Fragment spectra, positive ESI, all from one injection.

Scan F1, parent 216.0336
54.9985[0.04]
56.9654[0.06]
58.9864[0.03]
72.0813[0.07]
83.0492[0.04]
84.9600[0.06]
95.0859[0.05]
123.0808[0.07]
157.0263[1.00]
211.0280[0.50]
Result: No formula scored well. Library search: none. Observed at 222 s.

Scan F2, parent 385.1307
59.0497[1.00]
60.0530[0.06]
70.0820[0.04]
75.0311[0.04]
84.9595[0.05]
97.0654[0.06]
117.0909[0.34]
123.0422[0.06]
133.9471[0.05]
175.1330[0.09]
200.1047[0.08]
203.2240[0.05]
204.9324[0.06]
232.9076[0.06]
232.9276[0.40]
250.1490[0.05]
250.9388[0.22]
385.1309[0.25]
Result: Best ion formula, uncertain: C17H22N4NaO3S+. This ion alone may not settle the call. Observed at 230 s.
Peak formulas, by exact mass: 59.0497 C3H7O+; 97.0654 C6H9O+; 117.0909 C6H13O2+; 123.0422 C5H8NaO2+; 175.1330 C9H19O3+; 200.1047 C11H15NNaO+; 385.1309 C17H22N4NaO3S+ (precursor)

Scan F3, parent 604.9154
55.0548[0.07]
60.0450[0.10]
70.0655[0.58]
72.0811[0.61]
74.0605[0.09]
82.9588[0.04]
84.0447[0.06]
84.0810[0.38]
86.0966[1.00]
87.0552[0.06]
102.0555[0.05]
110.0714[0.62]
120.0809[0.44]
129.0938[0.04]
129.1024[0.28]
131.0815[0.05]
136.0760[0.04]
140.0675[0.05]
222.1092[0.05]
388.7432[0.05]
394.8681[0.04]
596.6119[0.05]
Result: Small ions: 129.1024 C6H13N2O+, 120.0809 C8H10N+, 110.0714 C5H8N3+, 87.0552 C3H7N2O+, 86.0966 C5H12N+, 84.0810 C5H10N+, 84.0447 C4H6NO+, 74.0605 C3H8NO+, 72.0811 C4H10N+, 70.0655 C4H8N+, 60.0450 C2H6NO+, 55.0548 C4H7+. Possible markers: 120.0809 (phenylalanine immonium), 110.0714 (histidine immonium), 86.0966 (leucine or isoleucine immonium). No formula scored well. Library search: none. Observed at 265 s.

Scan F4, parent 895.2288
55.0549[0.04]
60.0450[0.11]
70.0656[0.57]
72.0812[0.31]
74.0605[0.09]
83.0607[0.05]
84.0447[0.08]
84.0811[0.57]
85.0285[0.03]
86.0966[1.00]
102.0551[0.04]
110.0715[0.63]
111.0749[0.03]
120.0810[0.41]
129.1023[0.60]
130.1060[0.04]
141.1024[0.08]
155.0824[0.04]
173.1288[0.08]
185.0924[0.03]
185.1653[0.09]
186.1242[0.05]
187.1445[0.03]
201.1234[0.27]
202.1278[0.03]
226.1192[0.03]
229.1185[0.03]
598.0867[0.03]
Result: Small ions: 173.1288 C8H17N2O2+, 141.1024 C7H13N2O+, 129.1023 C6H13N2O+, 120.0810 C8H10N+, 110.0715 C5H8N3+, 86.0966 C5H12N+, 84.0811 C5H10N+, 84.0447 C4H6NO+, 74.0605 C3H8NO+, 72.0812 C4H10N+, 70.0656 C4H8N+, 60.0450 C2H6NO+. Possible markers: 120.0810 (phenylalanine immonium), 110.0715 (histidine immonium), 86.0966 (leucine or isoleucine immonium). No formula scored well. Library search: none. Observed at 266 s.

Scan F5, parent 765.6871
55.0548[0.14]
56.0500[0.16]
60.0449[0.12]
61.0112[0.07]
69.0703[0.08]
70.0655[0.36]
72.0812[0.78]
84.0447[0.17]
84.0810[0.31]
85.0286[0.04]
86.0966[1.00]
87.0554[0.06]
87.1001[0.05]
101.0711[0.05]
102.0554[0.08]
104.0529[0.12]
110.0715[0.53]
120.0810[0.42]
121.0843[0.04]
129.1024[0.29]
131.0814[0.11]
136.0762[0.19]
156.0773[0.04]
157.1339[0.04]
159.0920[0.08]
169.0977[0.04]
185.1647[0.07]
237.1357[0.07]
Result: Small ions: 159.0920 C10H11N2+, 136.0762 C8H10NO+, 131.0814 C5H11N2O2+, 129.1024 C6H13N2O+, 120.0810 C8H10N+, 110.0715 C5H8N3+, 102.0554 C4H8NO2+, 87.0554 C3H7N2O+, 86.0966 C5H12N+, 84.0810 C5H10N+, 84.0447 C4H6NO+, 72.0812 C4H10N+, 70.0655 C4H8N+, 69.0703 C5H9+, 60.0449 C2H6NO+, 56.0500 C3H6N+, 55.0548 C4H7+. Possible markers: 136.0762 (tyrosine immonium), 120.0810 (phenylalanine immonium), 110.0715 (histidine immonium). No formula scored well. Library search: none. Observed at 275 s.

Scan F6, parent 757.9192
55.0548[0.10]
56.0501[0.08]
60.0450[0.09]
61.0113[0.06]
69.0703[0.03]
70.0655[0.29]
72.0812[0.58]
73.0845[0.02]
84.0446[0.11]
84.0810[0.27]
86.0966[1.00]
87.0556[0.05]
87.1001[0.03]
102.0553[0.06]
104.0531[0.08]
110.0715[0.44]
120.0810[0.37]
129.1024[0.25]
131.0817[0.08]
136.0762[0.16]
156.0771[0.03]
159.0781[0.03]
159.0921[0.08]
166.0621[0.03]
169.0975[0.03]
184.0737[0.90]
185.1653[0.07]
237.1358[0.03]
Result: Small ions: 159.0921 C10H11N2+, 136.0762 C8H10NO+, 131.0817 C5H11N2O2+, 129.1024 C6H13N2O+, 120.0810 C8H10N+, 110.0715 C5H8N3+, 102.0553 C4H8NO2+, 87.0556 C3H7N2O+, 86.0966 C5H12N+, 84.0810 C5H10N+, 84.0446 C4H6NO+, 72.0812 C4H10N+, 70.0655 C4H8N+, 60.0450 C2H6NO+, 56.0501 C3H6N+, 55.0548 C4H7+. Possible markers: 136.0762 (tyrosine immonium), 120.0810 (phenylalanine immonium), 110.0715 (histidine immonium). No formula scored well. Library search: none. Observed at 283 s.

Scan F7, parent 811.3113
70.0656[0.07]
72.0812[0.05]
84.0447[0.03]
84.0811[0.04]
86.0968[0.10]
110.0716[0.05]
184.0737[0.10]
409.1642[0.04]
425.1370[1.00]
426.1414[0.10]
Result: Small ions: 86.0968 C5H12N+, 72.0812 C4H10N+, 70.0656 C4H8N+. No formula scored well. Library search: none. Observed at 306 s.

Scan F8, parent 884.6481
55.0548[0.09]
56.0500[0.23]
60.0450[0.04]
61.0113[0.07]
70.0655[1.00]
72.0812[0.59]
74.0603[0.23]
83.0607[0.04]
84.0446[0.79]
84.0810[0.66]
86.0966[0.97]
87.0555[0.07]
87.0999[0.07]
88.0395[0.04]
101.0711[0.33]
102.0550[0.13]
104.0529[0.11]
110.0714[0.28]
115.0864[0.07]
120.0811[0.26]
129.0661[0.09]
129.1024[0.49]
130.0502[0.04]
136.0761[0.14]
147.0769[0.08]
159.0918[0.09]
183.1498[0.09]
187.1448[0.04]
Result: Small ions: 159.0918 C10H11N2+, 147.0769 C5H11N2O3+, 136.0761 C8H10NO+, 129.1024 C6H13N2O+, 129.0661 C5H9N2O2+, 120.0811 C8H10N+, 115.0864 C5H11N2O+, 110.0714 C5H8N3+, 102.0550 C4H8NO2+, 101.0711 C4H9N2O+, 87.0555 C3H7N2O+, 86.0966 C5H12N+, 84.0810 C5H10N+, 84.0446 C4H6NO+, 74.0603 C3H8NO+, 72.0812 C4H10N+, 70.0655 C4H8N+, 56.0500 C3H6N+, 55.0548 C4H7+. Possible markers: 120.0811 (phenylalanine immonium), 110.0714 (histidine immonium), 84.0810 (lysine or pipecolate immonium). No formula scored well. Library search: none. Observed at 333 s.

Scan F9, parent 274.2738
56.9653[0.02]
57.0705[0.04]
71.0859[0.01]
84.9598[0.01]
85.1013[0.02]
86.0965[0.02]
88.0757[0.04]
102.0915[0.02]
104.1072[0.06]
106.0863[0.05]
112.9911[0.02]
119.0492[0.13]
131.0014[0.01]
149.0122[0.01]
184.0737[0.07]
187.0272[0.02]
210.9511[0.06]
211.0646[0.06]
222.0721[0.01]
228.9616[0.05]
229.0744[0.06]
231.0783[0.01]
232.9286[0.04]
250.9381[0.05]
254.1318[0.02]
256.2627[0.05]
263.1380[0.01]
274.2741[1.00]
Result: Neutral losses: H2O to 256.2627. Small ions: 106.0863 C4H12NO2+, 104.1072 C5H14NO+, 102.0915 C5H12NO+, 88.0757 C4H10NO+, 86.0965 C5H12N+, 85.1013 C6H13+, 71.0859 C5H11+, 57.0705 C4H9+. Possible markers: 104.1072 (choline). No formula scored well. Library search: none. Observed at 338 s.

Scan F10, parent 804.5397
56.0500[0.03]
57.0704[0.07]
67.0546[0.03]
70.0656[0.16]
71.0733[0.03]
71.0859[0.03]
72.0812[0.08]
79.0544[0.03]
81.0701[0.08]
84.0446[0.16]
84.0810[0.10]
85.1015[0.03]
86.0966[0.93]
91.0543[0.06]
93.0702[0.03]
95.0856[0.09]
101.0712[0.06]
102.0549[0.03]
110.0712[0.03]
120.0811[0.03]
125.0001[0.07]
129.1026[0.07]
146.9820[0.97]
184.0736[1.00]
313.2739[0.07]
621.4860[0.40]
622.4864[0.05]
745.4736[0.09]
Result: Small ions: 129.1026 C6H13N2O+, 101.0712 C4H9N2O+, 95.0856 C7H11+, 91.0543 C7H7+, 86.0966 C5H12N+, 84.0810 C5H10N+, 84.0446 C4H6NO+, 81.0701 C6H9+, 72.0812 C4H10N+, 70.0656 C4H8N+, 57.0704 C4H9+. Possible markers: 84.0446 (glutamate or glutamine fragment), 70.0656 (proline immonium). No formula scored well. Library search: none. Observed at 340 s.

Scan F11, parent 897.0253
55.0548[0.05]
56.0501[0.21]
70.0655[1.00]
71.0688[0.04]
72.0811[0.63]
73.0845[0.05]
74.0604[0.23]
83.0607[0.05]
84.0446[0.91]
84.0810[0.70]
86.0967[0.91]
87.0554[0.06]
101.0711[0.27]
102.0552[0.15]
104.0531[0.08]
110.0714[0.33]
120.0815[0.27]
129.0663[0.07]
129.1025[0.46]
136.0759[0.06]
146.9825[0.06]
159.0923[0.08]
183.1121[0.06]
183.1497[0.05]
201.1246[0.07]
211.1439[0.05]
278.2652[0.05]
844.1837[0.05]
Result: Small ions: 159.0923 C10H11N2+, 136.0759 C8H10NO+, 129.1025 C6H13N2O+, 129.0663 C5H9N2O2+, 120.0815 C8H10N+, 110.0714 C5H8N3+, 102.0552 C4H8NO2+, 101.0711 C4H9N2O+, 87.0554 C3H7N2O+, 86.0967 C5H12N+, 84.0810 C5H10N+, 84.0446 C4H6NO+, 74.0604 C3H8NO+, 72.0811 C4H10N+, 70.0655 C4H8N+, 56.0501 C3H6N+, 55.0548 C4H7+. Possible markers: 120.0815 (phenylalanine immonium), 110.0714 (histidine immonium), 86.0967 (leucine or isoleucine immonium). No formula scored well. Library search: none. Observed at 353 s.

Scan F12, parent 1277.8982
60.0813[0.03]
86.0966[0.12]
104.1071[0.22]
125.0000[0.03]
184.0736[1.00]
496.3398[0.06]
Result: Small ions: 104.1071 C5H14NO+, 86.0966 C5H12N+. Possible markers: 104.1071 (choline). No formula scored well. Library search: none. Observed at 376 s.

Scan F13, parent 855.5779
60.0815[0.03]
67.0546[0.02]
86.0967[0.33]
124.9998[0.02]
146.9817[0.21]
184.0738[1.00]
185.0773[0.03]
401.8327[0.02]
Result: Tentatively the lipid PC 42:10 (C50H80NO8P, [M+H]+). The selected precursor is its M+1 isotope peak. Observed at 389 s.

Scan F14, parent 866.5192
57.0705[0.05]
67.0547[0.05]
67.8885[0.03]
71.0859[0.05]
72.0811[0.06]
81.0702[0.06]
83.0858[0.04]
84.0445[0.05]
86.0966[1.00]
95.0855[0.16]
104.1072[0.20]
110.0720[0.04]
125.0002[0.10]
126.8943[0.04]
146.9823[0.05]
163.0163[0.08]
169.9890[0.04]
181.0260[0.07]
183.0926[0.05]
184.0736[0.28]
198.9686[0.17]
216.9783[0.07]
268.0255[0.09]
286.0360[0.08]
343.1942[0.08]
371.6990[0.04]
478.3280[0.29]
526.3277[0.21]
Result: Small ions: 104.1072 C5H14NO+, 95.0855 C7H11+, 86.0966 C5H12N+, 81.0702 C6H9+, 72.0811 C4H10N+, 71.0859 C5H11+, 67.0547 C5H7+, 57.0705 C4H9+. Possible markers: 104.1072 (choline). No formula scored well. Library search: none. Observed at 393 s.

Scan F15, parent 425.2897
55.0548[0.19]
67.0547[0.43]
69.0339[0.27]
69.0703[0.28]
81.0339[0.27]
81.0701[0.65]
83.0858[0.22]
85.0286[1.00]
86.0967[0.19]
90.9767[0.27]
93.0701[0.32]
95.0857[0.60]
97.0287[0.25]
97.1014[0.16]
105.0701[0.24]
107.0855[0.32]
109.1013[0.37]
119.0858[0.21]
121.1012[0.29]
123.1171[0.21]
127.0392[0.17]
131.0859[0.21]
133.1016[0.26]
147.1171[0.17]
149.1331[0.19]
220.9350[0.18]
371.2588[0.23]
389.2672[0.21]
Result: Neutral losses: 3 H2O to 371.2588. Small ions: 149.1331 C11H17+, 147.1171 C11H15+, 133.1016 C10H13+, 131.0859 C10H11+, 127.0392 C6H7O3+, 123.1171 C9H15+, 121.1012 C9H13+, 119.0858 C9H11+, 109.1013 C8H13+, 107.0855 C8H11+, 105.0701 C8H9+, 97.1014 C7H13+, 97.0287 C5H5O2+, 95.0857 C7H11+, 93.0701 C7H9+, 86.0967 C5H12N+, 85.0286 C4H5O2+, 83.0858 C6H11+, 81.0701 C6H9+, 81.0339 C5H5O+, 69.0703 C5H9+, 69.0339 C4H5O+, 67.0547 C5H7+, 55.0548 C4H7+. Possible markers: 86.0967 (leucine or isoleucine immonium). No formula scored well. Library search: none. Observed at 395 s.

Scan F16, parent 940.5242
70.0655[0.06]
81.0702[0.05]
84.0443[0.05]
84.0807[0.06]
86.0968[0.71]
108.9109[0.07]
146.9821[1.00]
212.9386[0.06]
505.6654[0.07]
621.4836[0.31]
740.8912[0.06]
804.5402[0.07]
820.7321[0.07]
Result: Small ions: 86.0968 C5H12N+, 84.0807 C5H10N+, 84.0443 C4H6NO+, 81.0702 C6H9+, 70.0655 C4H8N+. Possible markers: 86.0968 (leucine or isoleucine immonium). No formula scored well. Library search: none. Observed at 400 s.

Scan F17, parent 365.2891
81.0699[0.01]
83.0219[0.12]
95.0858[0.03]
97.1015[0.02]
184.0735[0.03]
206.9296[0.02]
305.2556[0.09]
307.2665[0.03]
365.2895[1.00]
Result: Small ions: 97.1015 C7H13+, 95.0858 C7H11+, 81.0699 C6H9+. No formula scored well. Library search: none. Observed at 402 s.

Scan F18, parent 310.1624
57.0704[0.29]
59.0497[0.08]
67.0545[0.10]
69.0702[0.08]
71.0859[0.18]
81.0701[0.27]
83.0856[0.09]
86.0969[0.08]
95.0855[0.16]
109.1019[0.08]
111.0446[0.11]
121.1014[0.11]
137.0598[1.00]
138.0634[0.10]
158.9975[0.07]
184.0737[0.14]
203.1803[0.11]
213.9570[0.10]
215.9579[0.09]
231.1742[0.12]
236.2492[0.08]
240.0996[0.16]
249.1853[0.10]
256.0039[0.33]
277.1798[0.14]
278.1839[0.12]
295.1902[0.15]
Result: Small ions: 121.1014 C9H13+, 111.0446 C6H7O2+, 109.1019 C8H13+, 95.0855 C7H11+, 86.0969 C5H12N+, 83.0856 C6H11+, 81.0701 C6H9+, 71.0859 C5H11+, 69.0702 C5H9+, 67.0545 C5H7+, 59.0497 C3H7O+, 57.0704 C4H9+. No formula scored well. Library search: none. Observed at 409 s.

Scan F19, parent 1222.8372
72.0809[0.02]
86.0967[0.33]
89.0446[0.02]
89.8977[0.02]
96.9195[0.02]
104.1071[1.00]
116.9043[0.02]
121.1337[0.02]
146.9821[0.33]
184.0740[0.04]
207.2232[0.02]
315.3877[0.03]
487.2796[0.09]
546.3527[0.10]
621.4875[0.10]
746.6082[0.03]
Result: Small ions: 104.1071 C5H14NO+, 86.0967 C5H12N+. Possible markers: 104.1071 (choline). No formula scored well. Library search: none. Observed at 412 s.
